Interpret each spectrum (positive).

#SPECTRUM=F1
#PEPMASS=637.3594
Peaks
591.3187[100]
466.2324[99] C26H32N3O5+ (C9H17NO2 lost)
637.3591[98] C35H49N4O7+ precursor
467.2423[69] C28H35O6+ (C7H14N4O lost)
592.3190[43]
468.2471[27]
344.1744[17] C22H22N3O+
299.1411[16] C20H17N3+•
438.2079[11]
301.1535[9] C17H21N2O3+
343.1654[8] C19H23N2O4+
387.1952[8] C26H27O3+
593.3187[8] C34H45N2O7+ (CH4N2 lost)
348.2100[7]
408.2252[7]
285.1557[7] C12H21N4O4+
335.1991[7] C23H27O2+
409.2349[7]
Result: Best ion formula, uncertain: C35H49N4O7+. (p = 0.69). RT = 249 s

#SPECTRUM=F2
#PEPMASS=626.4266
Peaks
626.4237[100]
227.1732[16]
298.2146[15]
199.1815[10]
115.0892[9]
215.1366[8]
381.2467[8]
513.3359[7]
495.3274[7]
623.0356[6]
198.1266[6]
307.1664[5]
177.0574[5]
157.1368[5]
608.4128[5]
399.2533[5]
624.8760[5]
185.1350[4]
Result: No annotation. RT = 247 s

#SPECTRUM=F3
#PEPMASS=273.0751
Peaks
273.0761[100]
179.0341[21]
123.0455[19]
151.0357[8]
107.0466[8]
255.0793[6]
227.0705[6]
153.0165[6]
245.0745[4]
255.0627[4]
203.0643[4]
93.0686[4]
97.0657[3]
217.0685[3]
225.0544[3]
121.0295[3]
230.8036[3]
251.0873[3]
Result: The ion is C15H13O5+. RT = 248 s

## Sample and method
Sample origin: Mus musculus
Mass spectrometer: maXis
Preparation in this study: Tissue and fecal extracts in solvent, with extraction solvent blanks, pooled QC and dilution series; LC-MS on a maXis QTOF.
Title: CalTech murine model autism study
Tags: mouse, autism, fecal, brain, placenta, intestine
